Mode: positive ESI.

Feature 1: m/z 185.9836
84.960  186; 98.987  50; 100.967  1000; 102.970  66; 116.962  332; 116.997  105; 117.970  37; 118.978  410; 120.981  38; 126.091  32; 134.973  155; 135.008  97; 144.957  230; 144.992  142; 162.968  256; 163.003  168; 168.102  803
Reads as inorganic or metal-containing ion. Confidence 0.80. Energy setting: 20.

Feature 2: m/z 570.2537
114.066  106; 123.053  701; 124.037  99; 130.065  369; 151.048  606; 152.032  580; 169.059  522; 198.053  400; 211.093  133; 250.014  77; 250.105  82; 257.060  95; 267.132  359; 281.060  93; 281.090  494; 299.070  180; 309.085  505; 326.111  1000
By mass alone: 130.065 C9H8N+, 114.066 C4H8N3O+. Formula candidates: C26H37N5NaO8+, score 0.08. Energy setting: 50.

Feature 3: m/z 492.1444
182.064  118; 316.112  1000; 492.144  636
Mass differences fit C6H8O6 to 316.112. Formula candidates: C22H26N3O8S+, score 0.60. If right, neutral C22H25N3O8S, [M+H]+. Under C22H26N3O8S+: peaks explained: 316.112 C16H18N3O2S+, 182.064 C9H12NOS+. Energy setting: 25.

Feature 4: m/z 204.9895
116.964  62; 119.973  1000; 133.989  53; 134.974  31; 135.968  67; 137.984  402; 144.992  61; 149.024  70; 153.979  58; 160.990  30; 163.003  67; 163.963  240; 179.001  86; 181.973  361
Reads as inorganic or metal-containing ion. Confidence 0.80. Energy setting: 20.

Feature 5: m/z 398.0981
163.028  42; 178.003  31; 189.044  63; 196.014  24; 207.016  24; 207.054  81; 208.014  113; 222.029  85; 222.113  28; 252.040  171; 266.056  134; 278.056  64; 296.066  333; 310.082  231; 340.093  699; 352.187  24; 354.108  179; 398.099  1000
Mass differences fit CO2 to 354.108, C5H8O4 to 266.056, C6H10O4 to 252.040. Energy setting: 30.

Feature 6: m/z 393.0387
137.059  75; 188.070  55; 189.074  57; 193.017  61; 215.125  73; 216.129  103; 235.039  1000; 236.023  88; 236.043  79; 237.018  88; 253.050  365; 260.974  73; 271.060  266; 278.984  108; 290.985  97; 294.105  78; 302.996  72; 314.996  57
Formula candidates: C16H13N2O8S+, score 0.18. Energy setting: 30.

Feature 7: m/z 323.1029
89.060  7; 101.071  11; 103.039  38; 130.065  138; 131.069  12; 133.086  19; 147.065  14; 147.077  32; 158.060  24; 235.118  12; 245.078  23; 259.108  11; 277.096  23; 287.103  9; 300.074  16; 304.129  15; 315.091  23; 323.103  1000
Formula candidates: C18H15N2O4+, score 0.88. If right, neutral C18H14N2O4, [M+H]+. Under C18H15N2O4+: fragments: 158.060 C10H8NO+, 130.065 C9H8N+, 103.039 C4H7O3+. Energy setting: 10.

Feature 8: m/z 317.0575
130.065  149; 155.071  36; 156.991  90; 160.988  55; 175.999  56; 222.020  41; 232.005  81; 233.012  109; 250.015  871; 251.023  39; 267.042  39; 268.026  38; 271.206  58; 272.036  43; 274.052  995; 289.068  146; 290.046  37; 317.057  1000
Mass differences fit HNCO to 274.052. By mass alone: 130.065 C9H8N+. Energy setting: 20.

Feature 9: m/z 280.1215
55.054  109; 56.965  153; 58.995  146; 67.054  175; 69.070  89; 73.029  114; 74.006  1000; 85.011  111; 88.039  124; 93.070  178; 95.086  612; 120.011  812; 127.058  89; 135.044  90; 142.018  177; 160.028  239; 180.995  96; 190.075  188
Ion C11H22NO5S+, likely [M+H]+ of C11H21NO5S; structure open. Class: Carboxylic acids and derivatives. This scan alone may not settle the call. Confidence 0.91. Energy setting: 50.
Candidates for C11H21NO5S [M+H]+, with the chance of each: CCCCCC(O)C(SCC(N)C(=O)O)C(=O)O (in silico) (0.14) | other (0.86)
Peaks: 142.018 C2H8NO4S+ | 135.044 C8H7O2+ | 127.058 C7H11S+ | 120.011 C3H6NO2S+ | 95.086 C7H11+ | 93.070 C7H9+ | 88.039 C3H6NO2+ | 85.011 C4H5S+ | 74.006 C2H4NS+ | 73.029 C3H5O2+ | 69.070 C5H9+ | 67.054 C5H7+ | 58.995 C2H3S+ | 55.054 C4H7+

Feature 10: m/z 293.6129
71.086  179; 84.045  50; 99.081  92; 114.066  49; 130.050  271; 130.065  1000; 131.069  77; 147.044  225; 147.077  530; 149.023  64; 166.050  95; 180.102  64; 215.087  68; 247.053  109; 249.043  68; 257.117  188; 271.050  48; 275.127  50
By mass alone: 71.086 C5H11+. Energy setting: 20.

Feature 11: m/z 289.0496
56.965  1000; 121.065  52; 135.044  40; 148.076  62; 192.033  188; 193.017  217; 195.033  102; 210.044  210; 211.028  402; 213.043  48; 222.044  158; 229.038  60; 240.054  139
Reads as calcium adduct ion (CaC12H13N2O4+). Confidence 0.59. Energy setting: 50.

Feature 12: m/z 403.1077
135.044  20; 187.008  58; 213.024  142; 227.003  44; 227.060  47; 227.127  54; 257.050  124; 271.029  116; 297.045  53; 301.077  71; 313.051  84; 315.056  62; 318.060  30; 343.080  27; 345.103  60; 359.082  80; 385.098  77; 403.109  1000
Mass differences fit H2O to 385.098, C6H10O4 to 257.050. Formula candidates: C18H19N4O5S+, score 0.71; C12H20N4NaO10+, score 0.11. If right, neutral C18H18N4O5S, [M+H]+. Under C18H19N4O5S+: fragments: 385.098 C18H17N4O4S+, 359.082 C16H15N4O4S+, 345.103 C16H17N4O3S+, 315.056 C14H11N4O3S+, 301.077 C14H13N4O2S+, 297.045 C14H9N4O2S+, 271.029 C12H7N4O2S+, 257.050 C12H9N4OS+, 227.060 C8H11N4O2S+, 135.044 C8H7O2+. Energy setting: 20.

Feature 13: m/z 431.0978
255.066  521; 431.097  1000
Best ion formula, uncertain: C21H19O10+. Confidence 0.66. Energy setting: 10.
Candidates for C21H18O10 [M+H]+, with the chance of each: daidzein-7-o-glucuronide, O=C(O)C1OC(Oc2ccc3c(=O)c(-c4ccc(O)cc4)coc3c2)C(O)C(O)C1O (0.10) | O=C(O)C1OC(Oc2cc(O)c3c(=O)cc(-c4ccccc4)oc3c2)C(O)C(O)C1O (0.06) | Daidzein 4'-O-glucuronide, O=C(O)C1OC(Oc2ccc(-c3coc4cc(O)ccc4c3=O)cc2)C(O)C(O)C1O (0.05) | other (0.79)
Peaks: 431.097 C21H19O10+ precursor | 255.066 C15H11O4+

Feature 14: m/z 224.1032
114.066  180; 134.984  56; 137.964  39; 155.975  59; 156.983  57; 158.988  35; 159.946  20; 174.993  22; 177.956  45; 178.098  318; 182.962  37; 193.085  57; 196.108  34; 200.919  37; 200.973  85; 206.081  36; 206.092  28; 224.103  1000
Best ion formula, uncertain: C10H14N3O3+. Confidence 0.88. Energy setting: 20.
Peaks: 224.103 C10H14N3O3+ precursor | 206.092 C10H12N3O2+ | 196.108 C9H14N3O2+ | 193.085 C9H11N3O2+• | 178.098 C9H12N3O+ | 114.066 C4H8N3O+

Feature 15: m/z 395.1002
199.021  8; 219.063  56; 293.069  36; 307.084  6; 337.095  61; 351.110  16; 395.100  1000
Best ion formula, uncertain: C22H16N2NaO4+. This scan alone may not settle the call. Confidence 0.71. Energy setting: 20.
Peaks: 395.100 C22H16N2NaO4+ precursor | 351.110 C21H16N2NaO2+ | 337.095 C20H14N2NaO2+ | 307.084 C19H12N2NaO+ | 293.069 C18H10N2NaO+

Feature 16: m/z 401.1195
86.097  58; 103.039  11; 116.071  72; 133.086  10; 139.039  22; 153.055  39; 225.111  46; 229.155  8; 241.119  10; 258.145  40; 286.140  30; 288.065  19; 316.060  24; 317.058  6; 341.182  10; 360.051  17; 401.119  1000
By mass alone: 153.055 C8H9O3+, 139.039 C7H7O3+, 133.086 C6H13O3+, 116.071 C5H10NO2+, 103.039 C4H7O3+, 86.097 C5H12N+. Energy setting: 20.

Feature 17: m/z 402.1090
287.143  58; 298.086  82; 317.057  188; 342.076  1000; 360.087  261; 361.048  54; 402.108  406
Formula candidates: C22H16N3O5+, score 0.75. If right, neutral C22H15N3O5, [M+H]+. Under C22H16N3O5+: fragment formulas: 360.087 C21H14NO5+, 342.076 C21H12NO4+, 298.086 C20H12NO2+. Energy setting: 10.

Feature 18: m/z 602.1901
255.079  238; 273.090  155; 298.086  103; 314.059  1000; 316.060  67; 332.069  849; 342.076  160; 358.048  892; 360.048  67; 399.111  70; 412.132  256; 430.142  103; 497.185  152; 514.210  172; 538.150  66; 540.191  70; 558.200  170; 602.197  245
Mass differences fit CO2 to 558.200. Formula candidates: C33H29N3NaO7+, score 0.71. If right, neutral C33H29N3O7, [M+Na]+. Under C33H29N3NaO7+: assigned ions: 558.200 C32H29N3NaO5+, 540.191 C32H27N3NaO4+, 514.210 C31H29N3NaO3+, 497.185 C31H26N2NaO3+, 430.142 C27H21NNaO3+, 412.132 C27H19NNaO2+, 399.111 C25H16N2NaO2+, 360.048 C18H11NNaO6+, 342.076 C21H12NO4+, 332.069 C21H11NNaO2+, 298.086 C20H12NO2+. Energy setting: 20.

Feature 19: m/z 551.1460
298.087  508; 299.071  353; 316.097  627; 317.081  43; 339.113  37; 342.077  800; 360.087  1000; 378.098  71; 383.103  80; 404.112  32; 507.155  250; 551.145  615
Mass differences fit CO2 to 507.155. Formula candidates: C31H23N2O8+, score 0.23. Energy setting: 20.

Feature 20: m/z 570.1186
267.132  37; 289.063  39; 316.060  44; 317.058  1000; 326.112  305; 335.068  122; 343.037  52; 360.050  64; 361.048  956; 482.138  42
No annotation. Energy setting: 20.

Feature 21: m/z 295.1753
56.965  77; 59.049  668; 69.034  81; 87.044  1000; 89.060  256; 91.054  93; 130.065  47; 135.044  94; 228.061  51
Best ion formula, uncertain: C13H27O7+. Confidence 0.63. Energy setting: 60.
Peaks: 135.044 C8H7O2+ | 91.054 C7H7+ | 89.060 C4H9O2+ | 87.044 C4H7O2+ | 69.034 C4H5O+ | 59.049 C3H7O+

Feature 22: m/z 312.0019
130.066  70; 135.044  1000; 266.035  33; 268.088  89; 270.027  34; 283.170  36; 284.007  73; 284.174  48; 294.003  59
Formula candidates: C11H7ClN3O6+, score 0.15. Energy setting: 20.

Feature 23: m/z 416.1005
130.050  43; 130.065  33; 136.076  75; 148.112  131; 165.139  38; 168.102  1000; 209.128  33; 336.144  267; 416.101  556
Mass differences fit SO3 to 336.144. By mass alone: 148.112 C10H14N+, 136.076 C8H10NO+. Energy setting: 20.

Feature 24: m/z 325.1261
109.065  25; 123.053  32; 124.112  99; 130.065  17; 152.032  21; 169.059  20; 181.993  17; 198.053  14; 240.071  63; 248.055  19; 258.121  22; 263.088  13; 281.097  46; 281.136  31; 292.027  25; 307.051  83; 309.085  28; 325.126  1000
Mass differences fit CO2 to 281.136. By mass alone: 130.065 C9H8N+, 124.112 C8H14N+, 109.065 C7H9O+. Energy setting: 30.

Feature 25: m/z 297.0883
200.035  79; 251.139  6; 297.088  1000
Ion C11H18N2NaO4S+, likely [M+Na]+ of C11H18N2O4S; structure open. Class: Carboxylic acids and derivatives. This scan alone may not settle the call. Confidence 0.92. Energy setting: 15.
Candidates for C11H18N2O4S [M+Na]+, with the chance of each: CSCCC(NC=O)C(=O)N1CCCC1C(=O)O (in silico) (0.20) | other (0.80)
Peaks: 297.088 C11H18N2NaO4S+ precursor | 200.035 C6H11NNaO3S+

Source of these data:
Source given for the study: Homo sapiens
Data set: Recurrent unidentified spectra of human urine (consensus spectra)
